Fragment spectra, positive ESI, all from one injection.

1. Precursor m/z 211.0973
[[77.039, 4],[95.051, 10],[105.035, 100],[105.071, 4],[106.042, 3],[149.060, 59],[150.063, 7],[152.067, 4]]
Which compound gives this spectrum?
[M+H]+ of C11H14O4, probably 2-(2-Hydroxyethoxy)ethyl benzoate, O=C(OCCOCCO)c1ccccc1. Class: Benzene and substituted derivatives. RT = 4.9 min.
Structure candidates for C11H14O4 [M+H]+, most likely first: 2-(2-Hydroxyethoxy)ethyl benzoate, O=C(OCCOCCO)c1ccccc1 (75%); other (25%)

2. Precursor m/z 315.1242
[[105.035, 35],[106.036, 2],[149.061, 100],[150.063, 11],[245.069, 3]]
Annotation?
Likely Diethylene glycol dibenzoate, O=C(OCCOCCOC(=O)c1ccccc1)c1ccccc1 or a close isomer (C18H18O5, [M+H]+). RT = 4.8 min.
Structure candidates for C18H18O5 [M+H]+, most likely first: Diethylene glycol dibenzoate, O=C(OCCOCCOC(=O)c1ccccc1)c1ccccc1 (48%); other (52%)

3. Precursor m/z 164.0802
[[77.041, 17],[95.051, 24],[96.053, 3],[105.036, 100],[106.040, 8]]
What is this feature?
Ion formula probably C10H11O2+. The selected precursor is its M+1 isotope peak. RT = 4.5 min

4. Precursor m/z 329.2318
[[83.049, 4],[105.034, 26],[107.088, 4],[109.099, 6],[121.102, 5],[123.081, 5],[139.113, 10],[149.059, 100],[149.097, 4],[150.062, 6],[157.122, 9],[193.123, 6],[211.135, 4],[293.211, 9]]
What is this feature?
A weak lead: FA 18:2;O3, C18H32O5, [M+H]+. RT = 5.0 min

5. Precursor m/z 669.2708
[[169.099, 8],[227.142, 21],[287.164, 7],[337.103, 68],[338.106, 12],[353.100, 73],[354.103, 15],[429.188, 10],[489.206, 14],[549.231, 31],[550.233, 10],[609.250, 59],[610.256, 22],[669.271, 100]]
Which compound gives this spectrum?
Precursor loses C2H4O2 to 609.250, C6H12O6 to 489.206. Ion formula probably C30H46NaO15+. RT = 5.3 min

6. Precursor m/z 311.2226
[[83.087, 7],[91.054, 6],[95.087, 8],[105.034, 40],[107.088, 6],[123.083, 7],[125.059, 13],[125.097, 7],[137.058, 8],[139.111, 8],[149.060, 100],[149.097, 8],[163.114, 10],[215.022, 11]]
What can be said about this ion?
Likely formula C18H30O4 ([M+H]+, ion C18H31O4+). RT = 4.9 min

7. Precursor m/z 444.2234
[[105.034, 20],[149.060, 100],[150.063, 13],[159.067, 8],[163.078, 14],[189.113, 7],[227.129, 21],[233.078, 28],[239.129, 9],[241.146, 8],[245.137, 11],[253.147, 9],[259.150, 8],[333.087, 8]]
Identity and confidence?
Likely formula C21H30O9 ([M+NH4]+, ion C21H34NO9+). This scan alone may not settle the call. RT = 5.1 min

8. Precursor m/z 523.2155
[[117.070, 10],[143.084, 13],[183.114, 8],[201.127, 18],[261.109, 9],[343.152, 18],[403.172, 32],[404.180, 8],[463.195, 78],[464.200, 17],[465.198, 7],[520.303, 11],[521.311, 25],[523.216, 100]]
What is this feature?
Precursor loses C2H4O2 to 463.195, C6H12O6 to 343.152. Likely formula C24H36O11 ([M+Na]+, ion C24H36NaO11+). This scan alone may not settle the call. RT = 5.0 min

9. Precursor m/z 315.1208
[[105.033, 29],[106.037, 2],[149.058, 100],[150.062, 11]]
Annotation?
[M+H]+ of C18H18O5, probably Diethylene glycol dibenzoate, O=C(OCCOCCOC(=O)c1ccccc1)c1ccccc1. This scan alone may not settle the call. RT = 5.4 min.
Structure candidates for C18H18O5 [M+H]+, most likely first: Diethylene glycol dibenzoate, O=C(OCCOCCOC(=O)c1ccccc1)c1ccccc1 (80%); other (20%)

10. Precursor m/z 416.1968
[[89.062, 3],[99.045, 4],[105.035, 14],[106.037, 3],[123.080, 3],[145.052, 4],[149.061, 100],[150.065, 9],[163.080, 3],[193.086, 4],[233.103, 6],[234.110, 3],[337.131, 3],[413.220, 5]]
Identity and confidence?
Ion formula probably C19H30NO9+. RT = 4.5 min.
Structure candidates for C19H26O9 [M+NH4]+, most likely first: O=C(O)CCC(=O)OCCOCCOCCOCCOC(=O)c1ccccc1 (in silico) (17%); other (83%)

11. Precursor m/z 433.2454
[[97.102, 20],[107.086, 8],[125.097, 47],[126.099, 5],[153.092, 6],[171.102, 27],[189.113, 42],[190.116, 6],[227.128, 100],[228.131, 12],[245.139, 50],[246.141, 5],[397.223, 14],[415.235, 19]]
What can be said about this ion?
Probably not a sample metabolite as such: magnesium adduct ion, MgC18H39N3O5S+. RT = 4.9 min

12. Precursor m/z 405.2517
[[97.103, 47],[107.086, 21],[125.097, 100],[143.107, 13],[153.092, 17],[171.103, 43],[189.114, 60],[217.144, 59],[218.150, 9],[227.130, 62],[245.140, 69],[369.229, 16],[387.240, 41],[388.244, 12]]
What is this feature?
Precursor loses H2O to 387.240, 2 H2O to 369.229. Ion formula probably C20H37O8+. RT = 4.7 min

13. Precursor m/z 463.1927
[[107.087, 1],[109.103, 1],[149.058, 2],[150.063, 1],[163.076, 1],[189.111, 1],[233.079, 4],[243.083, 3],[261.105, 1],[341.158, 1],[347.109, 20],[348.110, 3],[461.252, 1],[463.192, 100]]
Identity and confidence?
Likely formula C22H32O9 ([M+Na]+, ion C22H32NaO9+). RT = 5.3 min

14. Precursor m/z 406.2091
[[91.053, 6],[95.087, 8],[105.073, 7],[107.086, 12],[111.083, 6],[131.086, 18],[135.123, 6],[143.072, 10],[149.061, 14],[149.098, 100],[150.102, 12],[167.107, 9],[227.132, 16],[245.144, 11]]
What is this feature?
Ion formula probably C18H32NO9+. This scan alone may not settle the call. RT = 4.5 min

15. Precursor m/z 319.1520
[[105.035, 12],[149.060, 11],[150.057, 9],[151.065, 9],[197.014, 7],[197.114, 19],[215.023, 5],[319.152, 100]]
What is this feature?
Likely formula C16H24O5 ([M+Na]+, ion C16H24NaO5+). Class: Benzene and substituted derivatives. RT = 5.1 min.
Structure candidates for C16H24O5 [M+Na]+, most likely first: 2-[2-(2-propoxyethoxy)ethoxy]ethyl benzoate, CCCOCCOCCOCCOC(=O)c1ccccc1 (in silico) (17%); other (83%)

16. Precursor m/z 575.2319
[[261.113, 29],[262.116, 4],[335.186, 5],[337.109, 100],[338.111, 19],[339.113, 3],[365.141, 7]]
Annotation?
Ion formula probably C31H36NaO9+. This scan alone may not settle the call. RT = 4.4 min

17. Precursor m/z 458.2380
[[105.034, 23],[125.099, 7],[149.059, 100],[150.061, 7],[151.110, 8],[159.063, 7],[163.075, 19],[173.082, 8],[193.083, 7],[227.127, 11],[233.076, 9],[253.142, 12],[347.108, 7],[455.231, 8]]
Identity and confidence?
Likely formula C22H32O9 ([M+NH4]+, ion C22H36NO9+). This ion alone may not settle the call. RT = 5.4 min

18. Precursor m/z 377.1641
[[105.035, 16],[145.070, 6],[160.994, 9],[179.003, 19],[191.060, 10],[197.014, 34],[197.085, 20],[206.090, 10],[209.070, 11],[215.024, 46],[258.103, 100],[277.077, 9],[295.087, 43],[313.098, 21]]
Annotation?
Formula candidates: C18H25N4O3S+ (score 0.13, explains 93%). RT = 4.6 min

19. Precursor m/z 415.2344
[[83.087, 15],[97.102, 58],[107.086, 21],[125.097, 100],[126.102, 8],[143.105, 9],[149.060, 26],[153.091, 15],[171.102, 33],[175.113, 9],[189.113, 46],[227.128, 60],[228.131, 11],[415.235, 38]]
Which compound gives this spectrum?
Ion formula probably C21H35O8+. RT = 4.9 min

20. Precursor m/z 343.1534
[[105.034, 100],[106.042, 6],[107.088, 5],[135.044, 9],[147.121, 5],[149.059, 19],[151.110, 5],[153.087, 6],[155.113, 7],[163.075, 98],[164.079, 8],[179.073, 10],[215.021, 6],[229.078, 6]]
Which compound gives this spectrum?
[M+H]+ of C20H22O5; a weak lead is Di(propylene glycol) dibenzoate, CC(COCC(C)OC(=O)c1ccccc1)OC(=O)c1ccccc1 or something close to it. RT = 5.0 min.
Structure candidates for C20H22O5 [M+H]+, most likely first: Di(propylene glycol) dibenzoate, CC(COCC(C)OC(=O)c1ccccc1)OC(=O)c1ccccc1 (31%); 2-(2-benzoyloxypropoxy)propyl benzoate, CC(COC(=O)c1ccccc1)OCC(C)OC(=O)c1ccccc1 (18%); 3-(3-benzoyloxypropoxy)propyl benzoate, O=C(OCCCOCCCOC(=O)c1ccccc1)c1ccccc1 (9%); other (42%)

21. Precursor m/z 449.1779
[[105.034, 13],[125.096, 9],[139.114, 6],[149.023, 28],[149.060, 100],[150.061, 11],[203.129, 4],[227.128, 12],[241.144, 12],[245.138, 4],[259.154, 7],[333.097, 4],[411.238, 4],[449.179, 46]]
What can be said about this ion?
Ion formula probably C21H30NaO9+. This scan alone may not settle the call. RT = 5.1 min

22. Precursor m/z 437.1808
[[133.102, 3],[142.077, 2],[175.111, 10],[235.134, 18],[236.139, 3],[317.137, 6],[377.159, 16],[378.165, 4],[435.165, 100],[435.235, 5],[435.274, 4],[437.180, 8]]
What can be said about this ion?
Precursor loses C2H4O2 to 377.159. Likely formula C20H30O9 ([M+Na]+, ion C20H30NaO9+). RT = 4.8 min

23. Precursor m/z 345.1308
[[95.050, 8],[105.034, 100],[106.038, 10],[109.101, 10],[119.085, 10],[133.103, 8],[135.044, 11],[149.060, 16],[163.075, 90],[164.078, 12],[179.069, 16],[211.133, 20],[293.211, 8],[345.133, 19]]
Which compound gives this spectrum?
Formula candidates: C14H21N2O8+ (score 0.17, explains 93%). RT = 5.0 min

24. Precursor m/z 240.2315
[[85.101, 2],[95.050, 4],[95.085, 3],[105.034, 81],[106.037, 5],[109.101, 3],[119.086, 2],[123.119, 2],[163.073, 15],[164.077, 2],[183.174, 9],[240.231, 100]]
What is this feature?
The ion is C15H30NO+. This scan alone may not settle the call. RT = 5.2 min

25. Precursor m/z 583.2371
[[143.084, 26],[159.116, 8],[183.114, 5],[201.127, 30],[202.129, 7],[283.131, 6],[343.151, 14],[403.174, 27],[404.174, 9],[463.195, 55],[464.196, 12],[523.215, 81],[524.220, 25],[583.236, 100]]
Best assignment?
Precursor loses C2H4O2 to 523.215, C6H12O6 to 403.174. Likely formula C26H40O13 ([M+Na]+, ion C26H40NaO13+). RT = 5.1 min

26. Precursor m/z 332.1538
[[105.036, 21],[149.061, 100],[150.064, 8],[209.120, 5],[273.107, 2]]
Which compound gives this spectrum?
[M+NH4]+ of C18H18O5, probably Diethylene glycol dibenzoate, O=C(OCCOCCOC(=O)c1ccccc1)c1ccccc1. This scan alone may not settle the call. RT = 4.4 min.
Structure candidates for C18H18O5 [M+NH4]+, most likely first: Diethylene glycol dibenzoate, O=C(OCCOCCOC(=O)c1ccccc1)c1ccccc1 (79%); other (21%)

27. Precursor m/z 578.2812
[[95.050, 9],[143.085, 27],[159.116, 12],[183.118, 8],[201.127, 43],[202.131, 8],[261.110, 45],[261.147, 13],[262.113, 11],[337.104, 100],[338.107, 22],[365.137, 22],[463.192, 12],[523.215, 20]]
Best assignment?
The ion is C26H44NO13+. This scan alone may not settle the call. RT = 5.1 min

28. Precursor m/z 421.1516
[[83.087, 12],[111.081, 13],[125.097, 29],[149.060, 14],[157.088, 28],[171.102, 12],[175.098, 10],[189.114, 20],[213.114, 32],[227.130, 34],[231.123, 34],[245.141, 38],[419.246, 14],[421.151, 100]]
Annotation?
Ion formula probably C19H26NaO9+. This scan alone may not settle the call. RT = 4.6 min

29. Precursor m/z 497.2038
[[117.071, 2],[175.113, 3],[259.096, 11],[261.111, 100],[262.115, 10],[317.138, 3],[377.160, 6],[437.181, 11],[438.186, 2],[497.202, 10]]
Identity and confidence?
Precursor loses C2H4O2 to 437.181. Likely formula C22H34O11 ([M+Na]+, ion C22H34NaO11+). This scan alone may not settle the call. RT = 4.7 min

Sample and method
Source: Homo sapiens
Instrument: maXis
Study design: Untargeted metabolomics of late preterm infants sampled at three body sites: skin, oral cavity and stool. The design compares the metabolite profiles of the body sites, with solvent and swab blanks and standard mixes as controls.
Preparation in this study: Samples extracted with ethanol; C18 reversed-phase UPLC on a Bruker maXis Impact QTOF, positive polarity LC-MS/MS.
Material: skin swab
Clinical group: healthy late preterm infant
Method: C18 RP-UPLC maXis Impact positive mode
Tags: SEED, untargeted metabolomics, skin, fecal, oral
